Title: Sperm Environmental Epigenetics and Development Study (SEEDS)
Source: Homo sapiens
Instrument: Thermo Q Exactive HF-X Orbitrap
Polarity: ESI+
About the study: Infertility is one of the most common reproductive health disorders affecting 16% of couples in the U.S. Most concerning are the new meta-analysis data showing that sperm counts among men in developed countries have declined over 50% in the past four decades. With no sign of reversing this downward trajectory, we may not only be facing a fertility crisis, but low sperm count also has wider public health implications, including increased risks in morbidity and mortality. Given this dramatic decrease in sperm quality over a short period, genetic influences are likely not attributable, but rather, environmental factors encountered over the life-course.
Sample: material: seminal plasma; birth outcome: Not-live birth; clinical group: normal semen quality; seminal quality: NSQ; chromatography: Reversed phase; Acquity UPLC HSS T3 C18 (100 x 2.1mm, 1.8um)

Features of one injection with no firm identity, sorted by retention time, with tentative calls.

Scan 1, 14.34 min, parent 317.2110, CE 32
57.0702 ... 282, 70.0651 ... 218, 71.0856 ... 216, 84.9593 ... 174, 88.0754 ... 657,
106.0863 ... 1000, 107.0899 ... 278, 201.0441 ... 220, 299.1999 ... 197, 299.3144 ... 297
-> Neutral losses: H2O to 299.1999. Fragments with one fitting formula: 106.0863 C4H12NO2+, 88.0754 C4H10NO+, 71.0856 C5H11+, 70.0651 C4H8N+, 57.0702 C4H9+. Possible markers: 70.0651 (proline immonium).

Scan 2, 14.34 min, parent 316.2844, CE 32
57.0701 ... 264 C4H9+, 70.0652 ... 212 C4H8N+, 71.0856 ... 187 C5H11+, 74.0601 ... 73 C3H8NO+, 79.0741 ... 62,
85.1012 ... 102 C6H13+, 88.0757 ... 587 C4H10NO+, 106.0863 ... 1000 C4H12NO2+, 134.0817 ... 71 C5H12NO3+, 298.3117 ... 194
-> Likely formula C18H37NO3 ([M+H]+, ion C18H38NO3+). The spectrum may be mixed.
Chance of each structure for C18H37NO3 [M+H]+: 0.25 N,N-bis(2-hydroxyethyl)tetradecanamide, CCCCCCCCCCCCCC(=O)N(CCO)CCO; 0.75 other

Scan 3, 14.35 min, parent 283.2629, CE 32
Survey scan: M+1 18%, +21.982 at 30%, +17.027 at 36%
57.0701 ... 49 C4H9+, 71.0857 ... 32 C5H11+, 81.0696 ... 20 C6H9+, 83.0852 ... 20 C6H11+, 84.9598 ... 51,
95.0855 ... 46 C7H11+, 109.1013 ... 23 C8H13+, 251.1822 ... 21, 269.8903 ... 18, 283.2634 ... 1000 precursor
-> Ion formula C18H35O2+; adduct and structure open.

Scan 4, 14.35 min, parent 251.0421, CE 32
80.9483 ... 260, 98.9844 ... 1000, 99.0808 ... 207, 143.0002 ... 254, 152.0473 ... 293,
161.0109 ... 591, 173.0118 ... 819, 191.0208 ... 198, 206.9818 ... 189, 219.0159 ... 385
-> Reads as metal adduct ion. The spectrum may be mixed.

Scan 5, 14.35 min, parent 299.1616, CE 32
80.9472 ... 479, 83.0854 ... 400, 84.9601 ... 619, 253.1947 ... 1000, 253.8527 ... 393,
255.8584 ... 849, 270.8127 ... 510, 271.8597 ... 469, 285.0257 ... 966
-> Best ion formula, uncertain: C17H24NaO3+. Another ion of the same compound would help confirm this. The spectrum may be mixed.

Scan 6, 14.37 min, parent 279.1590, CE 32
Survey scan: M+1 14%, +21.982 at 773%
57.0701 ... 28, 149.0234 ... 1000 C8H5O3+
-> [M+H]+ of C16H22O4; a weak lead is Dibutyl phthalate, CCCCOC(=O)c1ccccc1C(=O)OCCCC or something close to it.
Chance of each structure for C16H22O4 [M+H]+: 0.53 Dibutyl phthalate, CCCCOC(=O)c1ccccc1C(=O)OCCCC; 0.04 Butyl isobutyl phthalate, CCCCOC(=O)c1ccccc1C(=O)OCC(C)C; 0.04 Octyl hydrogen phthalate, CCCCCCCCOC(=O)c1ccccc1C(=O)O; 0.39 other

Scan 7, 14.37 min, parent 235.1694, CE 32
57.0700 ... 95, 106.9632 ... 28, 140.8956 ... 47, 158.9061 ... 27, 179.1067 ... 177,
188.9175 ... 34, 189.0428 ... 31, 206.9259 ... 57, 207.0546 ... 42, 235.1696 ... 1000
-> Ion formula C15H23O2+; adduct and structure open. The spectrum may be mixed.

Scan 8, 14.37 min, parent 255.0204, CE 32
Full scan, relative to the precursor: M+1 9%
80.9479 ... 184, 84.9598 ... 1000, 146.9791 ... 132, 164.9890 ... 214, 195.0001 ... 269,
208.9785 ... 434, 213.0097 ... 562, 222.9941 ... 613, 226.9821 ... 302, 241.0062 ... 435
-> Probably not a sample metabolite as such: calcium adduct ion, CaC6H15O6S+.

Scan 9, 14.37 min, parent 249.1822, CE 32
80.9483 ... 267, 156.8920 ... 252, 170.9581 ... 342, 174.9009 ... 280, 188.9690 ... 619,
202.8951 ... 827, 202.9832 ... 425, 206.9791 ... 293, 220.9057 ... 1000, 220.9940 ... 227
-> Reads as inorganic or metal-containing ion. The spectrum may be mixed.

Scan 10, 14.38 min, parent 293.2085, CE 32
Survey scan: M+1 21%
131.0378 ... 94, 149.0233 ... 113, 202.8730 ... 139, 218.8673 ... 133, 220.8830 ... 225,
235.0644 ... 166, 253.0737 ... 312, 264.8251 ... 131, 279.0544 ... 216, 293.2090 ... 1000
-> Reads as inorganic or metal-containing ion. This scan alone may not settle the call.

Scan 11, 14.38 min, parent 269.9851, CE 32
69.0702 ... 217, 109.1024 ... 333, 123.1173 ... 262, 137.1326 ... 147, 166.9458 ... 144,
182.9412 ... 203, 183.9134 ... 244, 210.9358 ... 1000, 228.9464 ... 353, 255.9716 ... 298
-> Probably not a sample metabolite as such: iron adduct ion, FeC6H14O6S+. The spectrum may be mixed.

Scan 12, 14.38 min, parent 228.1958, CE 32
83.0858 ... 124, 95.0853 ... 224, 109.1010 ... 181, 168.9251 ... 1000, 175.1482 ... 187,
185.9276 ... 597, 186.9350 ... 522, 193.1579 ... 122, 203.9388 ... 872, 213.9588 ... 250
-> Best ion formula, uncertain: C13H26NO2+. The call may need more than this one scan. Some main peaks are unassigned, so the spectrum may be mixed. The spectrum may be mixed.

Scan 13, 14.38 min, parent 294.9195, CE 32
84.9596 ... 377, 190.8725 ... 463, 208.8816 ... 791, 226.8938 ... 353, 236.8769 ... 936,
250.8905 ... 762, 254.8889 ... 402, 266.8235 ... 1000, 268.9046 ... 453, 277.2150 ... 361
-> Reads as inorganic or metal-containing ion. The spectrum may be mixed.

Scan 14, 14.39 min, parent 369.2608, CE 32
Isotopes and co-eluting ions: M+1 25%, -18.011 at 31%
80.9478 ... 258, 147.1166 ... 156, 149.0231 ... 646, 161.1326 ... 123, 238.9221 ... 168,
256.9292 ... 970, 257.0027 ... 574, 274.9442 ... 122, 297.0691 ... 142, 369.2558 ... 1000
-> Fragments with one fitting formula: 161.1326 C12H17+, 147.1166 C11H15+.

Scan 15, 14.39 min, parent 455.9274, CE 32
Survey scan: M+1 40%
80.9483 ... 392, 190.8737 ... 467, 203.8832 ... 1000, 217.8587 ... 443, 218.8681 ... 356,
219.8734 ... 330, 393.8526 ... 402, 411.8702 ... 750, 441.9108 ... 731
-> Reads as inorganic or metal-containing ion.
